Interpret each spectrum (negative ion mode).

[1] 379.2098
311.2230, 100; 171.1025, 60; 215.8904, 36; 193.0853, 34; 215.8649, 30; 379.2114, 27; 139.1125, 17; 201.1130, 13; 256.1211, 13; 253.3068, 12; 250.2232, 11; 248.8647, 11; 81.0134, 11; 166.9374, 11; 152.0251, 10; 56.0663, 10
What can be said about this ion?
Fragments with one fitting formula: 171.1025 C9H15O3-, 139.1125 C9H15O-. Formula: undetermined. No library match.

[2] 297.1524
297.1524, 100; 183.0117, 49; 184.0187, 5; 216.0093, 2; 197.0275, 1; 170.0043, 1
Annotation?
Reads as metal adduct ion.

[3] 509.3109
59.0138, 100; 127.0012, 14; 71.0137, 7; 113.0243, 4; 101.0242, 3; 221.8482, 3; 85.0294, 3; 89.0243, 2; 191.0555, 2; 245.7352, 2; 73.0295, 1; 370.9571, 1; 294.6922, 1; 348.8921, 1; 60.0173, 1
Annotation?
Likely formula C28H46O8 ([M-H]-, ion C28H45O8-).
Annotated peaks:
  59.0138: C2H3O2-
  71.0137: C3H3O2-
  113.0243: C5H5O3-

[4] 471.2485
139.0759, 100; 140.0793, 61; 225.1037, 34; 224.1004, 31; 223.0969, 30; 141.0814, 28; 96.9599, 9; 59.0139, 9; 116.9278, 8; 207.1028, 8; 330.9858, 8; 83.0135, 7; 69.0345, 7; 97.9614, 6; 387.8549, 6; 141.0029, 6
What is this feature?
Fragments with one fitting formula: 83.0135 C4H3O2-, 69.0345 C4H5O-, 59.0139 C2H3O2-. Formula: undetermined. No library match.

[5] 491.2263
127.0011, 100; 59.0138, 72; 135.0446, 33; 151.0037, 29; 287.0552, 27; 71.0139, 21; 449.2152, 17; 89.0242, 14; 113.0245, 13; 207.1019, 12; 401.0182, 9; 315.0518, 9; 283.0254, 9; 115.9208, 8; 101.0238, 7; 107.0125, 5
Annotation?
Best ion formula, uncertain: C24H36NaO9-. Another ion of the same compound would help confirm this.
Annotated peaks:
  59.0138: C2H3O2-
  71.0139: C3H3O2-
  89.0242: C3H5O3-
  101.0238: C4H5O3-
  113.0245: C5H5O3-
  127.0011: C3H4NaO4-
  135.0446: C8H7O2-
  207.1019: C12H15O3-
  449.2152: C22H34NaO8- loss of C2H2O

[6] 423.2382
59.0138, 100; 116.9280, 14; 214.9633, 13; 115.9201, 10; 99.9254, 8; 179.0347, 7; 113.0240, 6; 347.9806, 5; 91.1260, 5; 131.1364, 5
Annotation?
Best ion formula, uncertain: C23H35O7-.
Annotated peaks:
  59.0138: C2H3O2-
  113.0240: C5H5O3-
  179.0347: C9H7O4-

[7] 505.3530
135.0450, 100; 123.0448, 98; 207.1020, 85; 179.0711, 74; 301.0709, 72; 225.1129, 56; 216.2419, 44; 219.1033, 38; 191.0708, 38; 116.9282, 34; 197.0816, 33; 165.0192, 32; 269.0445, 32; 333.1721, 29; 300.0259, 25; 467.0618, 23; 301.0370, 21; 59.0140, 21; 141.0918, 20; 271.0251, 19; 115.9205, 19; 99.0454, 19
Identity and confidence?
Best ion formula, uncertain: C30H49O6-.
Annotated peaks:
  59.0140: C2H3O2-
  99.0454: C5H7O2-
  123.0448: C7H7O2-
  135.0450: C8H7O2-
  141.0918: C8H13O2-
  165.0192: C8H5O4-
  179.0711: C10H11O3-
  191.0708: C11H11O3-
  197.0816: C10H13O4-
  207.1020: C12H15O3-
  225.1129: C12H17O4-

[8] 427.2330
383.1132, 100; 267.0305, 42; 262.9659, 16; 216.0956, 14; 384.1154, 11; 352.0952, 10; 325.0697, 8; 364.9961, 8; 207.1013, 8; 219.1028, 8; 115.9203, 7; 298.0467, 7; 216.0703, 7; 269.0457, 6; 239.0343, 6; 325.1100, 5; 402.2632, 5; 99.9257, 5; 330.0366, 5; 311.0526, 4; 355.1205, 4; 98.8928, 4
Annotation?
Best ion formula, uncertain: C22H35O8-. Some main peaks are unassigned, so the spectrum may be mixed.

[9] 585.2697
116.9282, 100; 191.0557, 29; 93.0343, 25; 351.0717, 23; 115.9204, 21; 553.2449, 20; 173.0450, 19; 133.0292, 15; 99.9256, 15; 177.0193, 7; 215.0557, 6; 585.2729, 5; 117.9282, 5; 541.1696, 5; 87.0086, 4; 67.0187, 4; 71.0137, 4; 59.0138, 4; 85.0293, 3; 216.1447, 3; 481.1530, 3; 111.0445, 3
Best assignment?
Fragments with one fitting formula: 173.0450 C7H9O5-, 93.0343 C6H5O-. Often a marker: 93.0343 (phenolate); isomers are possible. Formula: undetermined. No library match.

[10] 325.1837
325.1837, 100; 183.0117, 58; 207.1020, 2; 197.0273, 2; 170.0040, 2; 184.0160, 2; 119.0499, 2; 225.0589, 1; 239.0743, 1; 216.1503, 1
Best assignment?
Tentatively 4-dodecan-6-ylbenzenesulfonic acid, CCCCCCC(CCCCC)c1ccc(S(=O)(=O)O)cc1 or a related isomer (C18H30O3S, [M-H]-). Likely class: Benzene and substituted derivatives.
Chance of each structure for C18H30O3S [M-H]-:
  4-dodecan-3-ylbenzenesulfonic acid, CCCCCCCCCC(CC)c1ccc(S(=O)(=O)O)cc1 30%
  4-dodecan-2-ylbenzenesulfonic acid, CCCCCCCCCCC(C)c1ccc(S(=O)(=O)O)cc1 9%
  4-dodecan-6-ylbenzenesulfonic acid, CCCCCCC(CCCCC)c1ccc(S(=O)(=O)O)cc1 3%
  4-(4,6,8-trimethylnonan-3-yl)benzenesulfonic acid, CCC(c1ccc(S(=O)(=O)O)cc1)C(C)CC(C)CC(C)C 3%
  none of these 55%
Annotated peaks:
  183.0117: C8H7O3S-
  207.1020: C12H15O3-
  325.1837: C18H29O3S- (precursor)

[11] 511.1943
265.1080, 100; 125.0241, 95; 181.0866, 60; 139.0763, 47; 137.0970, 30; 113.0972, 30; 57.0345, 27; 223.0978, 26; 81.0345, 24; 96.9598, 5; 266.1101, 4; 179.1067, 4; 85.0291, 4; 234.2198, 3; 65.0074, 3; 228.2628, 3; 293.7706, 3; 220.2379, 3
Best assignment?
Ranked ion formulas (unconfirmed): C21H36O12P- 0.57. Under C21H36O12P-: peaks explained: 265.1080 C14H17O5-, 223.0978 C12H15O4-, 181.0866 C10H13O3-, 179.1067 C11H15O2-, 139.0763 C8H11O2-, 137.0970 C9H13O-, 125.0241 C6H5O3-, 113.0972 C7H13O-, 81.0345 C5H5O-, 57.0345 C3H5O-. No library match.

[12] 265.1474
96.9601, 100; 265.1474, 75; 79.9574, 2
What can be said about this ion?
Likely Dodecyl sulfate, CCCCCCCCCCCCOS(=O)(=O)O or a close isomer (C12H26O4S, [M-H]-). Likely class: Organic sulfuric acids and derivatives.
Chance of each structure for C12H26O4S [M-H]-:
  Dodecyl sulfate, CCCCCCCCCCCCOS(=O)(=O)O 71%
  none of these 29%
Annotated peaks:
  96.9601: HO4S-
  265.1474: C12H25O4S- (precursor)

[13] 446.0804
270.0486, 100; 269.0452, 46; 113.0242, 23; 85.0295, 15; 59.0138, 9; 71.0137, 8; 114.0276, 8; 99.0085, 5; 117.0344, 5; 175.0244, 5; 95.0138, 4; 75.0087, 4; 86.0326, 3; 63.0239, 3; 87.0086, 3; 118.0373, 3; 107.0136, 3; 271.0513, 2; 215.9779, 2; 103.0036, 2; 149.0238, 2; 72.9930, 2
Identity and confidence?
Ion formula C21H17O11-; adduct and structure open. What was isolated is the M+1 isotope of that ion.

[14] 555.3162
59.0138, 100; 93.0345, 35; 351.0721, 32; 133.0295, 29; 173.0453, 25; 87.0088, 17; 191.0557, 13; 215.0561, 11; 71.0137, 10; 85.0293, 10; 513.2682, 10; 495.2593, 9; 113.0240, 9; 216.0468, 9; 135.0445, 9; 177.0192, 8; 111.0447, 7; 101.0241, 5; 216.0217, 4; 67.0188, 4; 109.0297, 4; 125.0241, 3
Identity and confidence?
Best ion formula, uncertain: C29H47O10-.
Annotated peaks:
  59.0138: C2H3O2-
  67.0188: C4H3O-
  71.0137: C3H3O2-
  85.0293: C4H5O2-
  87.0088: C3H3O3-
  93.0345: C6H5O-
  101.0241: C4H5O3-
  111.0447: C6H7O2-
  113.0240: C5H5O3-
  133.0295: C8H5O2-
  135.0445: C8H7O2-
  173.0453: C7H9O5-
  177.0192: C9H5O4-
  191.0557: C7H11O6-
  215.0561: C9H11O6-
  495.2593: C26H39O9- loss of C3H8O
  513.2682: C26H41O10- loss of C3H6

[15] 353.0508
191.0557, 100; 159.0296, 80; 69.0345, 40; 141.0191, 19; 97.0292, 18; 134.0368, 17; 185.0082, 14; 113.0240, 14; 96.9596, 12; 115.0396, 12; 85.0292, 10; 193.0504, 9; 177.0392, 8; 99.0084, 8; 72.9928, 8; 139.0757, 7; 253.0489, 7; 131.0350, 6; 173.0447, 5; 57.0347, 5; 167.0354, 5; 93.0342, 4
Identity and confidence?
Best ion formula, uncertain: C15H13O10-.
Annotated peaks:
  57.0347: C3H5O-
  69.0345: C4H5O-
  72.9928: C2HO3-
  85.0292: C4H5O2-
  93.0342: C6H5O-
  97.0292: C5H5O2-
  99.0084: C4H3O3-
  113.0240: C5H5O3-
  115.0396: C5H7O3-
  131.0350: C5H7O4-
  134.0368: C8H6O2-•
  141.0191: C6H5O4-
  159.0296: C6H7O5-
  167.0354: C8H7O4-
  173.0447: C7H9O5-
  185.0082: C7H5O6-
  193.0504: C10H9O4-

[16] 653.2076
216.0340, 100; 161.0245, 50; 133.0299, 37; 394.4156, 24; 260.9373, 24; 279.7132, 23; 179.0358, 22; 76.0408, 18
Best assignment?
Best ion formula, uncertain: C30H37O16-.

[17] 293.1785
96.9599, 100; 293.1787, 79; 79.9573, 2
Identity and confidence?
Likely formula C14H30O4S ([M-H]-, ion C14H29O4S-). Likely class: Organic sulfuric acids and derivatives.
Chance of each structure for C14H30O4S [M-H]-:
  Myristyl sulfate, CCCCCCCCCCCCCCOS(=O)(=O)O 30%
  sodium-tetradecyl-sulfate, CCCCC(CC)CCC(CC(C)C)OS(=O)(=O)O 14%
  none of these 56%
Annotated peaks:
  96.9599: HO4S-
  293.1787: C14H29O4S- (precursor)

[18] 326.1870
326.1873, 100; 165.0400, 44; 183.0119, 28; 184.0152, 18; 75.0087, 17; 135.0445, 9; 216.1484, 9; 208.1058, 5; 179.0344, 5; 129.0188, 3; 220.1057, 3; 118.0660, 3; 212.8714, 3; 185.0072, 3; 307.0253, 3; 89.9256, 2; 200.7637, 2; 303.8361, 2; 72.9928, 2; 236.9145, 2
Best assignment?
Ion formula C18H29O3S-; adduct and structure open. What was isolated is the M+1 isotope of that ion.

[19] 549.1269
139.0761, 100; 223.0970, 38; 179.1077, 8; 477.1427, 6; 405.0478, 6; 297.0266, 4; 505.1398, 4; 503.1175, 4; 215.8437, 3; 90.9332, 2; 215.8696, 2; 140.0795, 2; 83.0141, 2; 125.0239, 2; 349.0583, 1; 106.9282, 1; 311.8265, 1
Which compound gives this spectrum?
Fragments with one fitting formula: 139.0761 C8H11O2-. Ranked ion formulas (unconfirmed): C25H26ClN2O10- 0.21. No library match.

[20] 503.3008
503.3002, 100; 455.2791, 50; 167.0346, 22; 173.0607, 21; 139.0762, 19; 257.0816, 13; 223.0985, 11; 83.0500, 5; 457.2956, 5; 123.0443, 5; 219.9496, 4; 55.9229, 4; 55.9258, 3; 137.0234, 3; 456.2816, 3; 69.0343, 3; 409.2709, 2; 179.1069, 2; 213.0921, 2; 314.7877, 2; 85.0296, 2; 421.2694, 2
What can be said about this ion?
Best ion formula, uncertain: C29H43O7-.
Annotated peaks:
  69.0343: C4H5O-
  83.0500: C5H7O-
  123.0443: C7H7O2-
  137.0234: C7H5O3-
  139.0762: C8H11O2-
  167.0346: C8H7O4-
  173.0607: C11H9O2-
  179.1069: C11H15O2-
  257.0816: C15H13O4-
  455.2791: C28H39O5- loss of CH4O2
  457.2956: C28H41O5- loss of CH2O2
  503.3002: C29H43O7- (precursor)

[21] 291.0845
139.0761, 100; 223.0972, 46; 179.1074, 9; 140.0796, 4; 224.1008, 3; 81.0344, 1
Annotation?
Likely formula C12H16O4 ([M-H+HCOONa]-, ion C13H16NaO6-). Another ion of the same compound would help confirm this.
Annotated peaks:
  139.0761: C8H11O2-
  179.1074: C11H15O2-
  223.0972: C12H15O4- loss of CHNaO2

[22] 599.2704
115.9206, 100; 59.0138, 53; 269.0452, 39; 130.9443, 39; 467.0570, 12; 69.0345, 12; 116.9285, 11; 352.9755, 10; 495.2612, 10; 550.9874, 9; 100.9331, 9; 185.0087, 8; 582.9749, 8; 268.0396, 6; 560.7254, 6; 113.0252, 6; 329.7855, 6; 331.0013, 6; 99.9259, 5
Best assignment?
Fragments with one fitting formula: 69.0345 C4H5O-, 59.0138 C2H3O2-. Formula: undetermined. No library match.
